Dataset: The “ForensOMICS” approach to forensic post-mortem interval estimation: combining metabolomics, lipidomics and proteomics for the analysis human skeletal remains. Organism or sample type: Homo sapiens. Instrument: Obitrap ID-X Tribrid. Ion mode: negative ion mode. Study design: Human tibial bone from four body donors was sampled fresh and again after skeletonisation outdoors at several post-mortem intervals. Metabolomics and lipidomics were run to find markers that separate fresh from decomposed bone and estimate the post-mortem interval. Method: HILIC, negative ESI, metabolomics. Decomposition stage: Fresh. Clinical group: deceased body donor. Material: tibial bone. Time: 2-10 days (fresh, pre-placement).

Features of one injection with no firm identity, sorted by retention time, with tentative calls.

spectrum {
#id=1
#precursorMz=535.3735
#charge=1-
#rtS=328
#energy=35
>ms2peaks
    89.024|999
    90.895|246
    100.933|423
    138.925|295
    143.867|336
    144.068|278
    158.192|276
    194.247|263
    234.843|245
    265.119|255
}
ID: Unknown.

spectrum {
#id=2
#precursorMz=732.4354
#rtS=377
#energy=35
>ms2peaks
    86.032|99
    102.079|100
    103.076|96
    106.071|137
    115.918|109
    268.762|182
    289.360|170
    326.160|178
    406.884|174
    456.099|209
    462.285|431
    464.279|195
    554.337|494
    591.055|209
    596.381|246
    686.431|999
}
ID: Tentative formulas, best first: C40H62NO11-, score 0.37. Precursor loses CH2O2 to 686.431.

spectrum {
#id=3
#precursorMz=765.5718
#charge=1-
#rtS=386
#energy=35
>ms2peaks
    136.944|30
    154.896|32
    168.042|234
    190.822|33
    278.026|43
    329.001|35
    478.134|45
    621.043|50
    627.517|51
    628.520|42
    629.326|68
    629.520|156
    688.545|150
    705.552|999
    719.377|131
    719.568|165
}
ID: Precursor loses CH2O2 to 719.568, C2H4O2 to 705.552.

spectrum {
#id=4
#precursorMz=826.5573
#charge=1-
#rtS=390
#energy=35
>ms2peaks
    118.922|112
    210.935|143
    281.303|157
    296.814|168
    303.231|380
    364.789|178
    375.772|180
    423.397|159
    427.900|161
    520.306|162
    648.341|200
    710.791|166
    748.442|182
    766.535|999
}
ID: Likely the lipid PE 38:4 (C43H78NO8P, [M+CH3COO]-).
Peak assignments: m/z 303.231 C20H31O2- | m/z 423.397 C31H51- | m/z 766.535 C43H77NO8P-

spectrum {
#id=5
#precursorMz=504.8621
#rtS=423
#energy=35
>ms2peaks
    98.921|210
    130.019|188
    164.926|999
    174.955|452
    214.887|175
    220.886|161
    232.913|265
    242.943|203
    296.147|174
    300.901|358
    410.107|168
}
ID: Likely inorganic or metal-containing ion.

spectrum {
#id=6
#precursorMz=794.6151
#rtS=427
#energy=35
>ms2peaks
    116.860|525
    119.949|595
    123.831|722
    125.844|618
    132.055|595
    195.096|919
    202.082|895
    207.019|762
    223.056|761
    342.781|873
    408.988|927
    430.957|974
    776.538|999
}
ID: Best ion formula, uncertain: C47H85O9-. What was isolated is the M+1 isotope of that ion.

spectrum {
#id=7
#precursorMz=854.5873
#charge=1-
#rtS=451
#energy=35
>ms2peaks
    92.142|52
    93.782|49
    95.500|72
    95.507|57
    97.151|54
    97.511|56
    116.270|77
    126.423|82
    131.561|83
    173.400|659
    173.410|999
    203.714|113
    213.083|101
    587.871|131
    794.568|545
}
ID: Best ion formula, uncertain: C47H85NO10P-. Some main peaks are unassigned, so the spectrum may be mixed.

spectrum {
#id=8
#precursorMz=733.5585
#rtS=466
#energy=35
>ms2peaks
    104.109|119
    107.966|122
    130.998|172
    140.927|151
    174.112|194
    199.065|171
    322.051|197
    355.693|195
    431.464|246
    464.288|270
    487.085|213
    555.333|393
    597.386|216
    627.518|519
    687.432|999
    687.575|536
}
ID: Best ion formula, uncertain: C44H77O8-. A better scan would help confirm this. Some main peaks are unassigned, so the spectrum may be mixed.

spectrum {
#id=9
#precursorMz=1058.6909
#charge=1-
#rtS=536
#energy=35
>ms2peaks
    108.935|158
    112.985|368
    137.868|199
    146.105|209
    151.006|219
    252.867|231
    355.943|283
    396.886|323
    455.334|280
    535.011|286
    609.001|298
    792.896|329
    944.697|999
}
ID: Best ion formula, uncertain: C54H101NNaO17-. Another ion of the same compound would help confirm this. Some main peaks are unassigned, so the spectrum may be mixed.

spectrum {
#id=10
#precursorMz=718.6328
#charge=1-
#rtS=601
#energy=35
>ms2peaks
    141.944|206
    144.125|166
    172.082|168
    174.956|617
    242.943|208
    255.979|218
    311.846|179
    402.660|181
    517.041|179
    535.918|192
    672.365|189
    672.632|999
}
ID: Best ion formula, uncertain: C45H84NO5-. Another ion of the same compound would help confirm this. Some main peaks are unassigned, so the spectrum may be mixed.

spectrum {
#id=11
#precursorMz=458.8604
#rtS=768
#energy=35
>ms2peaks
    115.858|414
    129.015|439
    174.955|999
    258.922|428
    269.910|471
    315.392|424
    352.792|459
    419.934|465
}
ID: Likely inorganic or metal-containing ion.

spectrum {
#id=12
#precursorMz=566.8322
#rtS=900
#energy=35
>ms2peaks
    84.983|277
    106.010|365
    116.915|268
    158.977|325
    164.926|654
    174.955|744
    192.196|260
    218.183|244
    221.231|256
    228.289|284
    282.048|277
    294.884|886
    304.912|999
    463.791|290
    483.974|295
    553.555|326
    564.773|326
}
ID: Likely inorganic or metal-containing ion.
